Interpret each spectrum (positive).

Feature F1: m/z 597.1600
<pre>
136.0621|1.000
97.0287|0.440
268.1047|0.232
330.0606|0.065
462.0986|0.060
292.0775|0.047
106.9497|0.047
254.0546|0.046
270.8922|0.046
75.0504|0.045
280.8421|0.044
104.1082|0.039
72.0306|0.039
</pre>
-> Tentatively Nc1ncnc2c1ncn2C1OC(COP(=O)(O)OC2C(CO)OC(n3cnc4c(N)ncnc43)C2O)C(O)C1O or a related isomer (C20H25N10O10P, [M+H]+). Class: Purine nucleotides. RT 0.4 min.
Peak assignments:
  97.0287 C5H5O2+
  136.0621 C5H6N5+
Possible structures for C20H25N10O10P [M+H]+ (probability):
  0.32 Nc1ncnc2c1ncn2C1OC(COP(=O)(O)OC2C(CO)OC(n3cnc4c(N)ncnc43)C2O)C(O)C1O
  0.10 Nc1ncnc2c1ncn2C1OC(COP(=O)(O)OC2C(O)C(CO)OC2n2cnc3c(N)ncnc32)C(O)C1O
  0.04 Nc1ncnc2c1ncn2C1OC(COP(=O)(O)OCC2OC(n3cnc4c(N)ncnc43)C(O)C2O)C(O)C1O
  0.04 COC1OC(n2cnc3c(N)ncnc32)C(O)C1OP(=O)(O)OCC1OC(n2cnc3c(N)ncnc32)C(O)C1O
  0.50 something else

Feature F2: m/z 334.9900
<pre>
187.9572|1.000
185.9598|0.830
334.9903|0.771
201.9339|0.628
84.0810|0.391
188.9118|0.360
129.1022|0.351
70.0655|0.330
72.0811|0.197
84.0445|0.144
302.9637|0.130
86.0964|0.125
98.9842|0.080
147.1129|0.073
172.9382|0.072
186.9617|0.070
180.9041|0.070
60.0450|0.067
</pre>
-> Reads as inorganic or metal-containing ion. RT 0.2 min.

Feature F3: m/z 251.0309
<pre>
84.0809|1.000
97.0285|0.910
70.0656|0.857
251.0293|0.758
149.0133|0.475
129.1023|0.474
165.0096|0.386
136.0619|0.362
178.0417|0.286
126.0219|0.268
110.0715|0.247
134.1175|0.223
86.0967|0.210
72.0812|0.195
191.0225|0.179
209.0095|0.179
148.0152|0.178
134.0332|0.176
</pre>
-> Small ions: 97.0285 C5H5O2+. RT 0.2 min.

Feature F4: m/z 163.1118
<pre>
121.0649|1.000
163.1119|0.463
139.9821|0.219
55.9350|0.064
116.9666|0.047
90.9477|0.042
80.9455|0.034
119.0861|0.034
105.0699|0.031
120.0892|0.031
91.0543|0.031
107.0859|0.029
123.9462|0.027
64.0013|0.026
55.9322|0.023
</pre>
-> Likely formula C11H14O ([M+H]+, ion C11H15O+). RT 0.1 min.
Peak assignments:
  121.0649 C8H9O+
  163.1119 precursor
Possible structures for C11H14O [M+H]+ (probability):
  0.44 4'-Isopropylacetophenone, CC(=O)c1ccc(C(C)C)cc1
  0.56 something else

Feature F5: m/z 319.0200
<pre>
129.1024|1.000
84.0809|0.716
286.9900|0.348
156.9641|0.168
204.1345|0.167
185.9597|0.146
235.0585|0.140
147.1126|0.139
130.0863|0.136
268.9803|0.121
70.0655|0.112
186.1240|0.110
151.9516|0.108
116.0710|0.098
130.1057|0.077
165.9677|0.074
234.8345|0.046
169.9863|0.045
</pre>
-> Small ions: 116.0710 C5H10NO2+, 84.0809 C5H10N+, 70.0655 C4H8N+. Often a marker: 84.0809 (lysine or pipecolate immonium); isomers are possible. RT 0.2 min.

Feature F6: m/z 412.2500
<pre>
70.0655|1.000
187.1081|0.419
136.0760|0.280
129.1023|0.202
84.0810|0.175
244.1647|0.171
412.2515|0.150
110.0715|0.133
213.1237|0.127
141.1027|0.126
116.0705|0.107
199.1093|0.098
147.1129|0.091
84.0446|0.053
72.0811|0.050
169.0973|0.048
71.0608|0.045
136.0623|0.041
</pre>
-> Small ions: 147.1129 C6H15N2O2+, 141.1027 C7H13N2O+, 136.0760 C8H10NO+, 129.1023 C6H13N2O+, 116.0705 C5H10NO2+, 110.0715 C5H8N3+, 84.0810 C5H10N+, 84.0446 C4H6NO+, 72.0811 C4H10N+, 70.0655 C4H8N+. Often a marker: 136.0760 (tyrosine immonium), 84.0810 (lysine or pipecolate immonium), 70.0655 (proline immonium); isomers are possible. RT 0.4 min.

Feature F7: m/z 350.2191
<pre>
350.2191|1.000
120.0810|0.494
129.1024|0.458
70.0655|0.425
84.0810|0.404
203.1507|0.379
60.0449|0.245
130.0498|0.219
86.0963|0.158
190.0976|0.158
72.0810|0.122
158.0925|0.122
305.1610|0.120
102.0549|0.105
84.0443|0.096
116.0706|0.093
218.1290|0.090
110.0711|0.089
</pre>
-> Likely formula C17H27N5O3 ([M+H]+, ion C17H28N5O3+). Class: Carboxylic acids and derivatives. RT 0.4 min.
Peak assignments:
  60.0449 C2H6NO+
  70.0655 C4H8N+
  72.0810 C4H10N+
  84.0443 C4H6NO+
  84.0810 C5H10N+
  86.0963 C5H12N+
  102.0549 C4H8NO2+
  110.0711 C5H8N3+
  116.0706 C5H10NO2+
  120.0810 C8H10N+
  129.1024 C6H13N2O+
  130.0498 C5H8NO3+
  158.0925 C6H12N3O2+
  190.0976 C10H12N3O+
  203.1507 C8H19N4O2+
  218.1290 C12H16N3O+
  305.1610 C15H21N4O3+
  350.2191 precursor
Possible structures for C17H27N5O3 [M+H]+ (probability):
  0.11 CN(C)C(=N)NCCCC(NC(=O)C(N)Cc1ccccc1)C(=O)O (in silico)
  0.08 CN(C)C(=N)NCCCC(N)C(=O)NC(Cc1ccccc1)C(=O)O (in silico)
  0.81 something else

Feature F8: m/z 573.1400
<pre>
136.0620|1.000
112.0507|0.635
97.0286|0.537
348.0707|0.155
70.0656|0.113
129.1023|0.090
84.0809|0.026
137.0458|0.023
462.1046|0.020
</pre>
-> Small ions: 136.0620 C5H6N5+, 129.1023 C6H13N2O+, 112.0507 C4H6N3O+, 97.0286 C5H5O2+, 70.0656 C4H8N+. Often a marker: 136.0620 (protonated adenine); isomers are possible. RT 0.3 min.

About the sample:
Source: Mus musculus
Instrument: Q Exactive
Study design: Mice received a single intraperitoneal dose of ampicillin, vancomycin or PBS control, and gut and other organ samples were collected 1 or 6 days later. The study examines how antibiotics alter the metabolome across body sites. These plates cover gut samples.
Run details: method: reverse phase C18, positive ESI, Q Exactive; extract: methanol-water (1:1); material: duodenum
Title: ABX 3D Mouse Plates 1-16
Keywords: 3DMouse
Repository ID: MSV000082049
